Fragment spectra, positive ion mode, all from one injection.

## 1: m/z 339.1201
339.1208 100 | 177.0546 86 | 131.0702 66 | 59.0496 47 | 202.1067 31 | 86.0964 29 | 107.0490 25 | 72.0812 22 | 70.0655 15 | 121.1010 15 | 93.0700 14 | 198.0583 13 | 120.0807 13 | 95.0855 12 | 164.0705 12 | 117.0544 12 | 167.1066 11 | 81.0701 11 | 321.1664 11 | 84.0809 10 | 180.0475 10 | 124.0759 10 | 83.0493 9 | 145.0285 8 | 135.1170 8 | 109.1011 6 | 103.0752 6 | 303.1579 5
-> Fragments with one fitting formula: 135.1170 C10H15+, 121.1010 C9H13+, 120.0807 C8H10N+, 117.0544 C5H9O3+, 109.1011 C8H13+, 95.0855 C7H11+, 93.0700 C7H9+, 86.0964 C5H12N+, 84.0809 C5H10N+, 81.0701 C6H9+, 72.0812 C4H10N+, 70.0655 C4H8N+, 59.0496 C3H7O+. Possible markers: 86.0964 (leucine or isoleucine immonium), 70.0655 (proline immonium). No confident formula. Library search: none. Observed at 2.7 min.

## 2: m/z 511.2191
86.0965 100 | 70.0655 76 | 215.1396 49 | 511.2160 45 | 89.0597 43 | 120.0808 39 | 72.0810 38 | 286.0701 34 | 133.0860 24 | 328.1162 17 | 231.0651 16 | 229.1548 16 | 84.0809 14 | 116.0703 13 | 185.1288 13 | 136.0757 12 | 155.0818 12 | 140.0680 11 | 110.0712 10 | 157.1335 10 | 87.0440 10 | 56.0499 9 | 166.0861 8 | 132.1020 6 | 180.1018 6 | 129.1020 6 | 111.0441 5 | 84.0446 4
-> Fragments with one fitting formula: 120.0808 C8H10N+, 116.0703 C5H10NO2+, 89.0597 C4H9O2+, 87.0440 C4H7O2+, 86.0965 C5H12N+, 84.0809 C5H10N+, 72.0810 C4H10N+, 70.0655 C4H8N+, 56.0499 C3H6N+. Possible markers: 120.0808 (phenylalanine immonium), 89.0597 (polyethylene glycol unit), 86.0965 (leucine or isoleucine immonium). No confident formula. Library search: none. Observed at 2.7 min.

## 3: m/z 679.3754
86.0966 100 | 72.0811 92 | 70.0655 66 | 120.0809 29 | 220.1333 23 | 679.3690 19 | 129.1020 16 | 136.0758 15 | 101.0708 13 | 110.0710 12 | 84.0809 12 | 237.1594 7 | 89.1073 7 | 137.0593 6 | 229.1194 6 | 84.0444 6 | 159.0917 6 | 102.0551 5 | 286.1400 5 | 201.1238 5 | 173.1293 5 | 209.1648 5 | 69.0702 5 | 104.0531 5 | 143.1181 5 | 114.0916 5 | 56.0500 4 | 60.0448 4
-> Fragments with one fitting formula: 159.0917 C10H11N2+, 120.0809 C8H10N+, 102.0551 C4H8NO2+, 101.0708 C4H9N2O+, 89.1073 C4H13N2+, 86.0966 C5H12N+, 84.0809 C5H10N+, 84.0444 C4H6NO+, 72.0811 C4H10N+, 70.0655 C4H8N+. Possible markers: 120.0809 (phenylalanine immonium), 86.0966 (leucine or isoleucine immonium), 70.0655 (proline immonium). No confident formula. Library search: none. Observed at 2.8 min.

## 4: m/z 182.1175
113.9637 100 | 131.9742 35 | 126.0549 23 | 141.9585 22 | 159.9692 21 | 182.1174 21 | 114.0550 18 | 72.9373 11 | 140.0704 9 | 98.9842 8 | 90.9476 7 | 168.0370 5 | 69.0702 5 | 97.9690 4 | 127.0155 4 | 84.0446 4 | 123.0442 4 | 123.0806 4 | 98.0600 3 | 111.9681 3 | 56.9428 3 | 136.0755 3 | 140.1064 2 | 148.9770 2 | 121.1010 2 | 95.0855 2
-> Ion formula probably C10H16NO2+. A better scan would help confirm this. Much of the strong signal is not assigned to this ion. Observed at 2.8 min.

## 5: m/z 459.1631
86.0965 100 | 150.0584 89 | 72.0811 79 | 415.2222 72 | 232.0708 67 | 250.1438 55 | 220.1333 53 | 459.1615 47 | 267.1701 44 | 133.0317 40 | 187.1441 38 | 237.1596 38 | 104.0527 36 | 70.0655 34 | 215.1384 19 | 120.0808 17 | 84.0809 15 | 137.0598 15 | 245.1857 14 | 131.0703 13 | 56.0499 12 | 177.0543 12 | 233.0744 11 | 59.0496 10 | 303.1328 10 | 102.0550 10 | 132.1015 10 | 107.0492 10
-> Fragments with one fitting formula: 120.0808 C8H10N+, 102.0550 C4H8NO2+, 86.0965 C5H12N+, 84.0809 C5H10N+, 72.0811 C4H10N+, 70.0655 C4H8N+, 59.0496 C3H7O+, 56.0499 C3H6N+. Possible markers: 120.0808 (phenylalanine immonium), 86.0965 (leucine or isoleucine immonium), 84.0809 (lysine or pipecolate immonium). No confident formula. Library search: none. Observed at 2.8 min.

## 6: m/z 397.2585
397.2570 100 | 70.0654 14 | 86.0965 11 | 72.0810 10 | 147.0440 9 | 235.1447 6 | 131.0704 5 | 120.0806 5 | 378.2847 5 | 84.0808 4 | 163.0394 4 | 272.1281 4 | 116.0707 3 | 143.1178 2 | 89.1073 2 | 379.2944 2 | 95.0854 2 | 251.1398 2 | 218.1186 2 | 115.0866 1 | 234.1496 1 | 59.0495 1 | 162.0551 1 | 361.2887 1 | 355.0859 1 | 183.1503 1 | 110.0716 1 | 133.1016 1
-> Fragments with one fitting formula: 133.1016 C10H13+, 120.0806 C8H10N+, 116.0707 C5H10NO2+, 115.0866 C5H11N2O+, 95.0854 C7H11+, 89.1073 C4H13N2+, 86.0965 C5H12N+, 84.0808 C5H10N+, 72.0810 C4H10N+, 70.0654 C4H8N+, 59.0495 C3H7O+. Possible markers: 120.0806 (phenylalanine immonium), 86.0965 (leucine or isoleucine immonium), 84.0808 (lysine or pipecolate immonium). No confident formula. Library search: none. Observed at 2.8 min.

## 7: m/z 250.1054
250.1049 100 C11H17NNaO4+ (precursor) | 136.0368 22 C5H7NNaO2+ | 189.0546 13 | 233.1534 10 | 232.1701 8 | 231.1384 8 | 81.0699 8 C6H9+ | 95.0856 8 C7H11+ | 105.0699 7 C8H9+ | 109.1007 4 C8H13+ | 205.1341 4 | 59.0496 4 C3H7O+ | 117.0696 4 C9H9+ | 123.0803 4 C8H11O+ | 123.1168 4 C9H15+ | 121.1011 4 C9H13+ | 107.0856 4 C8H11+ | 134.0326 4 | 79.0543 4 C6H7+ | 145.1012 3 | 84.0809 3 C5H10N+ | 131.0855 3 C10H11+ | 226.9530 3 | 107.0486 3 C7H7O+ | 119.0858 3 C9H11+ | 93.0699 3 C7H9+ | 69.0701 3 C5H9+ | 191.0698 3 C11H11O3+ loss of H6NNaO
-> Ion C11H17NNaO4+, likely [M+Na]+ of C11H17NO4; structure open. Observed at 2.8 min.

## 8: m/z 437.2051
437.2048 100 C23H30N2NaO5+ (precursor) | 86.0965 18 C5H12N+ | 180.1017 9 C10H14NO2+ | 72.0811 7 C4H10N+ | 70.0655 7 C4H8N+ | 276.1342 4 C17H19NNaO+ | 120.0808 4 C8H10N+ | 324.1885 4 | 303.1696 3 | 84.0810 3 C5H10N+ | 116.0705 2 C5H10NO2+ | 87.0998 2 | 129.1019 2 C6H13N2O+ | 110.0713 2 | 293.1597 1 | 132.1017 1 C6H14NO2+ | 211.1053 1 C8H16N2NaO3+ | 280.1741 1 | 84.0444 1 C4H6NO+ | 325.1934 1 | 157.0977 1 | 137.0965 1 | 85.0648 1 | 130.1061 1 | 81.0699 1 | 74.0605 1 | 136.0755 1 | 104.0528 1
-> Ion C23H30N2NaO5+, likely [M+Na]+ of C23H30N2O5; structure open. Likely class: Phenols. This ion alone may not settle the call. Observed at 2.8 min.

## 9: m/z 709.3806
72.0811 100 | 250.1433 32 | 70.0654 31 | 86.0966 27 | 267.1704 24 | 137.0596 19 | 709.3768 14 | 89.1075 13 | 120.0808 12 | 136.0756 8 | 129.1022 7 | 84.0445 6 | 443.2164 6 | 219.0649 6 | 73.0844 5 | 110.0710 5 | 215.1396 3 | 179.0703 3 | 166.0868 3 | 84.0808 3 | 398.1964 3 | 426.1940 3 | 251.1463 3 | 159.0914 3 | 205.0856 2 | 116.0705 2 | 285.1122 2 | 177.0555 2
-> Fragments with one fitting formula: 120.0808 C8H10N+, 89.1075 C4H13N2+, 86.0966 C5H12N+, 84.0445 C4H6NO+, 72.0811 C4H10N+, 70.0654 C4H8N+. Possible markers: 86.0966 (leucine or isoleucine immonium), 70.0654 (proline immonium). No confident formula. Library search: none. Observed at 2.8 min.

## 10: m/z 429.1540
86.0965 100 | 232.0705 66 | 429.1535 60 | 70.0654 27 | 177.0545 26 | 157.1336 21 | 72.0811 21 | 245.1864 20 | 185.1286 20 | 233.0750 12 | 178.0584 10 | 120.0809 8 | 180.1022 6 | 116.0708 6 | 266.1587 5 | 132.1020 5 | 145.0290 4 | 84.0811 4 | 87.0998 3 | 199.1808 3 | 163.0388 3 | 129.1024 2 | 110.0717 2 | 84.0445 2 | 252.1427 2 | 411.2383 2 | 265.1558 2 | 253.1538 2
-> Fragments with one fitting formula: 120.0809 C8H10N+, 116.0708 C5H10NO2+, 86.0965 C5H12N+, 72.0811 C4H10N+, 70.0654 C4H8N+. Possible markers: 86.0965 (leucine or isoleucine immonium), 70.0654 (proline immonium). No confident formula. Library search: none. Observed at 2.8 min.

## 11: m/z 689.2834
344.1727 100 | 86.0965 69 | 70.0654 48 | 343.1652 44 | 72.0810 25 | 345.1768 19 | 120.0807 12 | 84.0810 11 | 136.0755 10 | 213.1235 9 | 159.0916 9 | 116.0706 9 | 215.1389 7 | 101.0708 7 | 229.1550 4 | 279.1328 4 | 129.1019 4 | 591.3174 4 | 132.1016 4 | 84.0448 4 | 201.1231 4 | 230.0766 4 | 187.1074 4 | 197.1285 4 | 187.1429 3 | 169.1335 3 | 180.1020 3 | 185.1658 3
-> Fragments with one fitting formula: 159.0916 C10H11N2+, 120.0807 C8H10N+, 116.0706 C5H10NO2+, 101.0708 C4H9N2O+, 86.0965 C5H12N+, 84.0810 C5H10N+, 72.0810 C4H10N+, 70.0654 C4H8N+. Possible markers: 86.0965 (leucine or isoleucine immonium), 70.0654 (proline immonium). No confident formula. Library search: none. Observed at 2.8 min.

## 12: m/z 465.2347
465.2364 100 C25H34N2NaO5+ (precursor) | 86.0965 50 C5H12N+ | 70.0654 30 C4H8N+ | 72.0810 18 C4H10N+ | 156.0767 16 | 120.0807 15 C8H10N+ | 110.0715 14 | 361.1432 10 | 84.0808 8 C5H10N+ | 116.0704 7 C5H10NO2+ | 194.1174 7 C11H16NO2+ | 84.0444 6 C4H6NO+ | 229.1548 6 | 223.1446 5 | 137.0602 4 C8H9O2+ | 180.1023 3 C10H14NO2+ | 69.0703 3 C5H9+ | 136.0760 3 C8H10NO+ | 254.0702 2 | 87.0999 2 | 102.0548 2 C4H8NO2+ | 359.1268 2 | 93.0697 2 C7H9+ | 177.0537 2 C10H9O3+ | 91.9285 2 | 159.0916 2 C10H11N2+ | 129.1023 2 C6H13N2O+ | 166.0854 2
-> Ion formula probably C25H34N2NaO5+. This ion alone may not settle the call. Observed at 2.8 min.

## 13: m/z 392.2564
86.0965 100 C5H12N+ | 199.1805 34 C11H23N2O+ | 120.0807 23 C8H10N+ | 149.0234 23 C8H5O3+ | 227.1756 14 C12H23N2O2+ | 233.1648 12 C14H21N2O+ | 135.1167 10 C10H15+ | 279.1697 6 C15H23N2O3+ | 70.0654 6 C4H8N+ | 72.0811 6 C4H10N+ | 195.1377 5 C12H19O2+ | 87.0998 5 | 375.2636 5 | 200.1839 4 | 71.0859 4 | 166.0860 4 | 93.0700 3 | 261.1592 3 | 125.0596 3 | 57.0703 3 | 95.0855 3 | 121.0841 2 | 150.0265 2 | 81.0699 2 | 121.1011 2 | 357.2538 2
-> [M+H]+ of C21H33N3O4; a weak lead is Leu-Ile-Phe, CCC(C)C(NC(=O)C(N)CC(C)C)C(=O)NC(Cc1ccccc1)C(=O)O or something close to it. Likely class: Polypeptides. Observed at 2.8 min.

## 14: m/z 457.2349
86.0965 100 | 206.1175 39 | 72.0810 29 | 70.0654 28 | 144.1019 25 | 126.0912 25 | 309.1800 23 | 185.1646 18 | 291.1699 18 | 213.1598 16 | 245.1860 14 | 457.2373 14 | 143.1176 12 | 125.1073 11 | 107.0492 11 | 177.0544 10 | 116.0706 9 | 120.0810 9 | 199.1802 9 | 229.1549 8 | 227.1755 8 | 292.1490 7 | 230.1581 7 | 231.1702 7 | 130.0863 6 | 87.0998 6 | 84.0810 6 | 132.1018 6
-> Fragments with one fitting formula: 125.1073 C7H13N2+, 120.0810 C8H10N+, 116.0706 C5H10NO2+, 86.0965 C5H12N+, 84.0810 C5H10N+, 72.0810 C4H10N+, 70.0654 C4H8N+. Possible markers: 86.0965 (leucine or isoleucine immonium), 70.0654 (proline immonium). No confident formula. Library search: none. Observed at 2.8 min.

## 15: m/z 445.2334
250.1435 100 C14H20NO3+ | 267.1698 73 C14H23N2O3+ | 72.0810 59 C4H10N+ | 137.0596 49 C8H9O2+ | 445.2330 23 C24H33N2O6+ (precursor) | 179.0702 16 C10H11O3+ | 251.1467 16 | 268.1730 11 | 86.0965 6 C5H12N+ | 249.1597 5 C14H21N2O2+ | 138.0631 3 | 89.1073 2 | 73.0844 2
-> Tentatively JBIR-94, COc1cc(CCC(=O)NCCCCNC(=O)CCc2ccc(O)c(OC)c2)ccc1O (C24H32N2O6, [M+H]+). Likely class: Phenols. Observed at 2.8 min.
Ranked candidates for C24H32N2O6 [M+H]+: JBIR-94, COc1cc(CCC(=O)NCCCCNC(=O)CCc2ccc(O)c(OC)c2)ccc1O (70%); other (30%)

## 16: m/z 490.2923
250.1435 100 C14H20NO3+ | 267.1700 87 C14H23N2O3+ | 445.2332 66 C24H33N2O6+ loss of C2H7N | 72.0810 57 C4H10N+ | 137.0596 33 C8H9O2+ | 86.0965 20 C5H12N+ | 446.2358 18 | 251.1466 16 | 70.0654 14 C4H8N+ | 268.1731 14 | 179.0704 12 C10H11O3+ | 249.1598 6 C14H21N2O2+ | 120.0806 6 C8H10N+ | 116.0707 4 | 229.1540 4 | 177.0550 3 | 84.0808 3 | 211.0599 3 | 138.0631 3 | 132.1020 2 | 263.1413 2 | 84.0444 2
-> Ion formula probably C26H40N3O6+. Observed at 2.8 min.

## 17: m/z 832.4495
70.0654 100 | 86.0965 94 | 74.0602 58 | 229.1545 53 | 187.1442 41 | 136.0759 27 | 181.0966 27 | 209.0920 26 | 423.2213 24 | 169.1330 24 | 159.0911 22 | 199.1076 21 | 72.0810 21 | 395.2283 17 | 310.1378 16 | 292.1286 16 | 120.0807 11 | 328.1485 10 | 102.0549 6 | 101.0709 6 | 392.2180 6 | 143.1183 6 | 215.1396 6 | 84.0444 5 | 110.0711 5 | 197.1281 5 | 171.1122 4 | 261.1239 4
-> Fragments with one fitting formula: 159.0911 C10H11N2+, 143.1183 C7H15N2O+, 120.0807 C8H10N+, 102.0549 C4H8NO2+, 101.0709 C4H9N2O+, 86.0965 C5H12N+, 84.0444 C4H6NO+, 74.0602 C3H8NO+, 72.0810 C4H10N+, 70.0654 C4H8N+. Possible markers: 159.0911 (tryptophan immonium), 86.0965 (leucine or isoleucine immonium), 70.0654 (proline immonium). No confident formula. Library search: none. Observed at 2.9 min.

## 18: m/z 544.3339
86.0965 100 C5H12N+ | 201.1232 50 C9H17N2O3+ | 70.0655 36 C4H8N+ | 229.1181 36 C10H17N2O4+ | 300.1550 33 C13H22N3O5+ | 89.0598 25 C4H9O2+ | 72.0810 21 C4H10N+ | 157.1337 21 C8H17N2O+ | 120.0807 18 C8H10N+ | 185.1286 13 C9H17N2O2+ | 171.1131 10 C8H15N2O2+ | 143.1176 10 C7H15N2O+ | 133.0859 9 C6H13O3+ | 84.0808 8 C5H10N+ | 110.0711 7 C5H8N3+ | 132.1017 7 C6H14NO2+ | 136.0755 6 C8H10NO+ | 245.1858 6 C12H25N2O3+ | 84.0444 6 C4H6NO+ | 102.0550 6 C4H8NO2+ | 116.0704 6 C5H10NO2+ | 230.1206 6 | 87.0998 6 | 197.1283 5 C10H17N2O2+ | 87.0439 3 | 228.1351 3 | 140.0685 3 | 301.1580 3
-> Ion formula probably C25H46N5O8+. Observed at 2.9 min.

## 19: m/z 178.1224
178.1226 100 C11H16NO+ (precursor) | 59.0496 52 C3H7O+ | 119.0491 45 C8H7O+ (piece *CC(=O)c1ccccc1) | 58.0656 20 C3H8N+ dimethyliminium | 91.0542 11 C7H7+ loss of C4H9NO | 120.0524 4 | 128.9508 2 | 60.0529 2 | 59.0733 2 | 145.0289 1 | 146.9617 1 | 101.0959 1 | 88.0216 1
-> Likely trimethyl(phenacyl)azanium, C[N+](C)(C)CC(=O)c1ccccc1 (C11H16NO, [M]+). Observed at 2.9 min.
Ranked candidates for C11H16NO [M]+: trimethyl(phenacyl)azanium, C[N+](C)(C)CC(=O)c1ccccc1 (73%); other (27%)

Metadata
Species: Mus musculus
MS platform: Q Exactive
Method: C18 UHPLC, Q Exactive, positive mode
Strain: C57BL/6N
Material: feces
Study: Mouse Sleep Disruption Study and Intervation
Tags: Sleep Disruption
Repository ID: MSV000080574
